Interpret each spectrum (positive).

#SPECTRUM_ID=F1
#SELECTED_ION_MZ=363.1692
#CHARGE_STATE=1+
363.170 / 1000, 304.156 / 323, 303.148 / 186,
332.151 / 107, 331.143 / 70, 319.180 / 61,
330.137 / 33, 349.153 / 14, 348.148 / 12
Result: Losses from the precursor: CH4O to 331.143, CO2 to 319.180, C2H4O2 to 303.148. Formula candidates: C22H23N2O3+, score 0.14. RT = 199 s

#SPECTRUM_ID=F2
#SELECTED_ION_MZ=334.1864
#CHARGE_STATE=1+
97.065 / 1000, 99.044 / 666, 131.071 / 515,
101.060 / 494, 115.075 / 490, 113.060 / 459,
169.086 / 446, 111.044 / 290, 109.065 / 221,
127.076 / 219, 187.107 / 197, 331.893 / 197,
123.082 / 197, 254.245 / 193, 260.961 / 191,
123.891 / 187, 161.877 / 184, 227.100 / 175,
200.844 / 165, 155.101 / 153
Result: C15H28NO7+; most likely C15H24O7 as [M+NH4]+. No structure assigned. RT = 201 s.
Annotated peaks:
  m/z 169.086 C9H13O3+
  m/z 131.071 C6H11O3+
  m/z 127.076 C7H11O2+
  m/z 115.075 C6H11O2+
  m/z 113.060 C6H9O2+
  m/z 111.044 C6H7O2+
  m/z 109.065 C7H9O+
  m/z 101.060 C5H9O2+
  m/z 99.044 C5H7O2+
  m/z 97.065 C6H9O+

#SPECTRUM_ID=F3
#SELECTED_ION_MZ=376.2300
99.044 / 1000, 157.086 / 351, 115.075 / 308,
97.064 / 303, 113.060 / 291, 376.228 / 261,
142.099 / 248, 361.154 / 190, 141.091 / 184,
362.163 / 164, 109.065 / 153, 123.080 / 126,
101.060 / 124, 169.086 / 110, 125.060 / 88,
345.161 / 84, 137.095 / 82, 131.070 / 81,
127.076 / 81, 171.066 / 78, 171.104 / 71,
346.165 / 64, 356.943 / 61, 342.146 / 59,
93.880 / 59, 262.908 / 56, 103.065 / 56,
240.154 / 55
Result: Formula candidates: C16H35NNaO7+, score 0.81. Top candidate: [M+Na]+ of C16H35NO7. Assuming C16H35NNaO7+: fragment formulas: 171.066 C8H11O4+, 169.086 C9H13O3+, 157.086 C8H13O3+, 141.091 C8H13O2+, 137.095 C9H13O+, 131.070 C6H11O3+, 127.076 C7H11O2+, 125.060 C7H9O2+, 123.080 C8H11O+, 115.075 C6H11O2+, 113.060 C6H9O2+, 109.065 C7H9O+, 101.060 C5H9O2+, 99.044 C5H7O2+, 97.064 C6H9O+. RT = 203 s

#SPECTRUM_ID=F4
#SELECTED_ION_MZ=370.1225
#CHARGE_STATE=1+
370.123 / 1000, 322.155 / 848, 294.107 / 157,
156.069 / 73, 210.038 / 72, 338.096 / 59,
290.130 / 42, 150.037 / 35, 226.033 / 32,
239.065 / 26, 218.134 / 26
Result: Formula candidates: C16H21FN3O4S+, score 0.70; C19H20N3O3S+, score 0.30. Top candidate: [M+H]+ of C16H20FN3O4S. Assuming C16H21FN3O4S+: peaks explained: 338.096 C15H17FN3O3S+, 322.155 C16H21FN3O3+, 294.107 C14H17FN3OS+, 290.130 C15H17FN3O2+. RT = 203 s

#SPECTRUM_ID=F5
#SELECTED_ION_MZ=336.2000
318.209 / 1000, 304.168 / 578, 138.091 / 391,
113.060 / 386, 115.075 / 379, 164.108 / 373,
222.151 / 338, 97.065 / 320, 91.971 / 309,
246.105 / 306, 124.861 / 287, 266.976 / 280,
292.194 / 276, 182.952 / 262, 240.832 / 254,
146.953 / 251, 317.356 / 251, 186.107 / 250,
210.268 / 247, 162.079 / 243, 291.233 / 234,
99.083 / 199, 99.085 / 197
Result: Best ion formula, uncertain: C15H30NO7+. This scan alone may not settle the call. RT = 207 s

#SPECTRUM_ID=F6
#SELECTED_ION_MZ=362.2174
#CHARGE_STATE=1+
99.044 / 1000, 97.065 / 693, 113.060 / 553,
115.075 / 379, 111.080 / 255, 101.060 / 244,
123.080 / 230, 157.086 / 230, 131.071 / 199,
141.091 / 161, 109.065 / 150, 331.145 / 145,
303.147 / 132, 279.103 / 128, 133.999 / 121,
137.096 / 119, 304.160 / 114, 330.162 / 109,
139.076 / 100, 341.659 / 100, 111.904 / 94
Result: C17H32NO7+; most likely C17H28O7 as [M+NH4]+. No structure assigned. RT = 210 s.
Annotated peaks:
  m/z 157.086 C8H13O3+
  m/z 141.091 C8H13O2+
  m/z 139.076 C8H11O2+
  m/z 137.096 C9H13O+
  m/z 131.071 C6H11O3+
  m/z 123.080 C8H11O+
  m/z 115.075 C6H11O2+
  m/z 113.060 C6H9O2+
  m/z 111.080 C7H11O+
  m/z 109.065 C7H9O+
  m/z 101.060 C5H9O2+
  m/z 99.044 C5H7O2+
  m/z 97.065 C6H9O+

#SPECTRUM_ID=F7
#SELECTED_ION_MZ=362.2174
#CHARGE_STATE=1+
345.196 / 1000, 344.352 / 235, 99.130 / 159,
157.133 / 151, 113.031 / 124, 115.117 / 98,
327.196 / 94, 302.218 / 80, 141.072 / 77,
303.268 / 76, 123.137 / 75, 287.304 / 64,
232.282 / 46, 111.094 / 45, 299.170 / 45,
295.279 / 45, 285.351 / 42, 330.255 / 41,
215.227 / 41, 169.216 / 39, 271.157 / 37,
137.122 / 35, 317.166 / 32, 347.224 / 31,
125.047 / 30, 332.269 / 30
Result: Composition C17H32NO7+; not identified further. This scan alone may not settle the call. RT = 210 s

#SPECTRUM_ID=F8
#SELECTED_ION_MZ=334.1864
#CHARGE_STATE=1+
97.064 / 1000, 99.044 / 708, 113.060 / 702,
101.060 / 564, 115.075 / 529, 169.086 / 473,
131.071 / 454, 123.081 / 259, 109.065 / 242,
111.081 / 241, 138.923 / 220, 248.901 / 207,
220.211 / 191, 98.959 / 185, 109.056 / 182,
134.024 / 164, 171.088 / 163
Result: C15H28NO7+; most likely C15H24O7 as [M+NH4]+. No structure assigned. This scan alone may not settle the call. RT = 212 s.
Annotated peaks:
  m/z 169.086 C9H13O3+
  m/z 131.071 C6H11O3+
  m/z 123.081 C8H11O+
  m/z 115.075 C6H11O2+
  m/z 113.060 C6H9O2+
  m/z 111.081 C7H11O+
  m/z 109.065 C7H9O+
  m/z 101.060 C5H9O2+
  m/z 99.044 C5H7O2+
  m/z 97.064 C6H9O+

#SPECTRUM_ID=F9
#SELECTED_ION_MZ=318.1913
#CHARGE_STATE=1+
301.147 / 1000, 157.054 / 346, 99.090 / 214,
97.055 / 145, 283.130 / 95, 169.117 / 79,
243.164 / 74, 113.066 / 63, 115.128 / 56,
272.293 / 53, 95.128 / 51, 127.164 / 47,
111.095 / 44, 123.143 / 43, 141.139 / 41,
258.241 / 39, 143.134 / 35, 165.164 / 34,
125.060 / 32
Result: Composition C15H28NO6+; not identified further. This scan alone may not settle the call. Some main peaks are unassigned, so the spectrum may be mixed. RT = 214 s

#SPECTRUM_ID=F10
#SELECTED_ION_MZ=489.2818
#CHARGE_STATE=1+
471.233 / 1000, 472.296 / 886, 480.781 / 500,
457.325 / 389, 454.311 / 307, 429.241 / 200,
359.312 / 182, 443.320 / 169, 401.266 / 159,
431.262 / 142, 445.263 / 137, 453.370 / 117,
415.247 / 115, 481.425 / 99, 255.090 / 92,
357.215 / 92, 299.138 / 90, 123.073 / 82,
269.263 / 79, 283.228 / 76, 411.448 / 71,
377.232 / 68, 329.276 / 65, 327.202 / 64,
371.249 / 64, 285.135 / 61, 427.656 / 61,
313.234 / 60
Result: Best ion formula, uncertain: C26H42NaO7+. This scan alone may not settle the call. RT = 214 s

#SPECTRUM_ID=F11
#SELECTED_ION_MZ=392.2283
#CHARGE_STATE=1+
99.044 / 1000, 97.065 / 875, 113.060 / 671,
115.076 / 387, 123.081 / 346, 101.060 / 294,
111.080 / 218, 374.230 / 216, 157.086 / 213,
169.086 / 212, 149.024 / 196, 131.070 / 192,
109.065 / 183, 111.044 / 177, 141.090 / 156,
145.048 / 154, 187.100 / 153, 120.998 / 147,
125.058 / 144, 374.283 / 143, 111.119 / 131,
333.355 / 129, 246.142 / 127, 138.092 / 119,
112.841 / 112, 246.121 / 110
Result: Best ion formula, uncertain: C18H34NO8+. RT = 218 s.
Annotated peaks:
  m/z 187.100 C12H13NO+•
  m/z 169.086 C9H13O3+
  m/z 157.086 C8H13O3+
  m/z 149.024 C8H5O3+
  m/z 141.090 C8H13O2+
  m/z 131.070 C6H11O3+
  m/z 123.081 C8H11O+
  m/z 115.076 C6H11O2+
  m/z 113.060 C6H9O2+
  m/z 111.080 C7H11O+
  m/z 111.044 C6H7O2+
  m/z 109.065 C7H9O+
  m/z 101.060 C5H9O2+
  m/z 99.044 C5H7O2+
  m/z 97.065 C6H9O+

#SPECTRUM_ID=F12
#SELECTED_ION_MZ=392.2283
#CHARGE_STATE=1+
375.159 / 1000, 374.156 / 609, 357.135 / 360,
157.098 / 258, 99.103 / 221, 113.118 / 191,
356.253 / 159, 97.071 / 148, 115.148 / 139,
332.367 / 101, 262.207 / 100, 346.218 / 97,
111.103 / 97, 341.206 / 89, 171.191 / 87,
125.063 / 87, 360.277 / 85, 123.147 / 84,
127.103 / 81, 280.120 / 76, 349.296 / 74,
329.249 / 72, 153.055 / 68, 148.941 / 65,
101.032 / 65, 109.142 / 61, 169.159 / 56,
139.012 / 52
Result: Low-mass fragments fit 153.055 C8H9O3+, 115.148 C8H19+. RT = 219 s

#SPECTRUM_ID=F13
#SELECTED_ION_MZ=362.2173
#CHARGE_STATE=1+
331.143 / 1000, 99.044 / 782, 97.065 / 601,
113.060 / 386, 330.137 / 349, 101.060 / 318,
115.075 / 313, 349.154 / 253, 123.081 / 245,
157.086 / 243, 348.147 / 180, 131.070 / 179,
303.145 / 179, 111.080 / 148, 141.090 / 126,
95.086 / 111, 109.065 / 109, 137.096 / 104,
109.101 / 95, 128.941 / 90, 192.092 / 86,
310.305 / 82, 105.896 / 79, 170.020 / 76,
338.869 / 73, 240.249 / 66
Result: C17H32NO7+; most likely C17H28O7 as [M+NH4]+. No structure assigned. RT = 220 s.
Annotated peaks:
  m/z 157.086 C8H13O3+
  m/z 141.090 C8H13O2+
  m/z 137.096 C9H13O+
  m/z 131.070 C6H11O3+
  m/z 123.081 C8H11O+
  m/z 115.075 C6H11O2+
  m/z 113.060 C6H9O2+
  m/z 111.080 C7H11O+
  m/z 109.101 C8H13+
  m/z 109.065 C7H9O+
  m/z 101.060 C5H9O2+
  m/z 99.044 C5H7O2+
  m/z 97.065 C6H9O+
  m/z 95.086 C7H11+

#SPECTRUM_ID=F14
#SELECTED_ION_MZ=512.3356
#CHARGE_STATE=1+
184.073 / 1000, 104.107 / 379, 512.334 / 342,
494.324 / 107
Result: A weak lead: LPC 16:0;O, C24H50NO8P, [M+H]+. RT = 221 s.
Annotated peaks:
  m/z 512.334 C24H51NO8P+ (precursor)
  m/z 494.324 C24H49NO7P+ (H2O lost)
  m/z 184.073 C5H15NO4P+
  m/z 104.107 C5H14NO+

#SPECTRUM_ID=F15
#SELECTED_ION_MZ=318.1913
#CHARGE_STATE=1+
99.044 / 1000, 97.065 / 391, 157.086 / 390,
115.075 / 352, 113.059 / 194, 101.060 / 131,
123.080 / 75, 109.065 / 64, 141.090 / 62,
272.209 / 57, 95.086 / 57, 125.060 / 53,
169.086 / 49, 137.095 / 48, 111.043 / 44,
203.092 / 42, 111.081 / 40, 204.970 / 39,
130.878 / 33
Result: C15H28NO6+; most likely C15H24O6 as [M+NH4]+. No structure assigned. RT = 223 s.
Chance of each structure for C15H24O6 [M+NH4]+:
  CC=COC1C(C2COC(C)(C)O2)OC2OC(C)(C)OC21 (0.11)
  not listed (0.89)
Annotated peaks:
  m/z 203.092 C9H15O5+
  m/z 169.086 C9H13O3+
  m/z 157.086 C8H13O3+
  m/z 141.090 C8H13O2+
  m/z 137.095 C9H13O+
  m/z 125.060 C7H9O2+
  m/z 123.080 C8H11O+
  m/z 115.075 C6H11O2+
  m/z 113.059 C6H9O2+
  m/z 111.081 C7H11O+
  m/z 111.043 C6H7O2+
  m/z 109.065 C7H9O+
  m/z 101.060 C5H9O2+
  m/z 99.044 C5H7O2+
  m/z 97.065 C6H9O+
  m/z 95.086 C7H11+

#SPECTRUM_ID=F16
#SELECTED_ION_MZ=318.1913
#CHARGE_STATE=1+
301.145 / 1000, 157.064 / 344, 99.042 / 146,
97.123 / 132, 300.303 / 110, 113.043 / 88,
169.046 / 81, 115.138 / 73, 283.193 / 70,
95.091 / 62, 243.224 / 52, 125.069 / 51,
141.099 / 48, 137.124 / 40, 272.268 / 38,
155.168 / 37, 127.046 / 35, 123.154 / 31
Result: Composition C15H28NO6+; not identified further. This scan alone may not settle the call. Some main peaks are unassigned, so the spectrum may be mixed. RT = 224 s

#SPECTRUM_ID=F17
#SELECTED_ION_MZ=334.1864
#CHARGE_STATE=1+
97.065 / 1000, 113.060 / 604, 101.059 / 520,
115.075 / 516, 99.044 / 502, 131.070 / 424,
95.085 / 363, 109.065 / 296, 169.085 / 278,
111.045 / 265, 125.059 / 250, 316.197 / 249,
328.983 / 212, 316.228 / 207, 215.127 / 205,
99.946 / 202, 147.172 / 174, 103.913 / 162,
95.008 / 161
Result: C15H28NO7+; most likely C15H24O7 as [M+NH4]+. No structure assigned. This scan alone may not settle the call. RT = 224 s.
Annotated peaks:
  m/z 215.127 C11H19O4+
  m/z 169.085 C9H13O3+
  m/z 131.070 C6H11O3+
  m/z 115.075 C6H11O2+
  m/z 113.060 C6H9O2+
  m/z 111.045 C6H7O2+
  m/z 109.065 C7H9O+
  m/z 101.059 C5H9O2+
  m/z 99.044 C5H7O2+
  m/z 97.065 C6H9O+
  m/z 95.085 C7H11+

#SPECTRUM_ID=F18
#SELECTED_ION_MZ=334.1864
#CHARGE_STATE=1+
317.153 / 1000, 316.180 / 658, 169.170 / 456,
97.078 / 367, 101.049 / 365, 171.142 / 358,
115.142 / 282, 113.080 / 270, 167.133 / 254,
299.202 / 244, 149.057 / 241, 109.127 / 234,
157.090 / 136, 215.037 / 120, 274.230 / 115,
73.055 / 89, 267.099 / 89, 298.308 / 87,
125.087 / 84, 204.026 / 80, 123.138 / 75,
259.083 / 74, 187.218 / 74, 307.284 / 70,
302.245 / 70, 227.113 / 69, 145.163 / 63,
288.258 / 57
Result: Composition C15H28NO7+; not identified further. This scan alone may not settle the call. RT = 224 s

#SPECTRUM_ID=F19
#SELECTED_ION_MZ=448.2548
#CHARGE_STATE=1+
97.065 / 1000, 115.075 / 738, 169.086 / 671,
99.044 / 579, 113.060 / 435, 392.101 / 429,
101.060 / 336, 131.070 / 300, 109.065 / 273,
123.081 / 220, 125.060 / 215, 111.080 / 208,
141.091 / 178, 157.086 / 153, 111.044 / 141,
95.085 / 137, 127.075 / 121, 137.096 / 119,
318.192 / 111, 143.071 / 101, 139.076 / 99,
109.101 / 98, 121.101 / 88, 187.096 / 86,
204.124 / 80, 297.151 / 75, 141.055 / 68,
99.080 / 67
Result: Best ion formula, uncertain: C21H38NO9+. RT = 225 s.
Annotated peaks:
  m/z 318.192 C15H28NO6+
  m/z 169.086 C9H13O3+
  m/z 157.086 C8H13O3+
  m/z 143.071 C7H11O3+
  m/z 141.091 C8H13O2+
  m/z 141.055 C7H9O3+
  m/z 139.076 C8H11O2+
  m/z 137.096 C9H13O+
  m/z 131.070 C6H11O3+
  m/z 127.075 C7H11O2+
  m/z 125.060 C7H9O2+
  m/z 123.081 C8H11O+
  m/z 121.101 C9H13+
  m/z 115.075 C6H11O2+
  m/z 113.060 C6H9O2+
  m/z 111.080 C7H11O+
  m/z 111.044 C6H7O2+
  m/z 109.101 C8H13+
  m/z 109.065 C7H9O+
  m/z 101.060 C5H9O2+
  m/z 99.080 C6H11O+
  m/z 99.044 C5H7O2+
  m/z 97.065 C6H9O+
  m/z 95.085 C7H11+

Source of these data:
Instrument: LTQ Velos ETD
Method: LC-MS/MS lipidomics positive mode
Run type: pooled QC
Title: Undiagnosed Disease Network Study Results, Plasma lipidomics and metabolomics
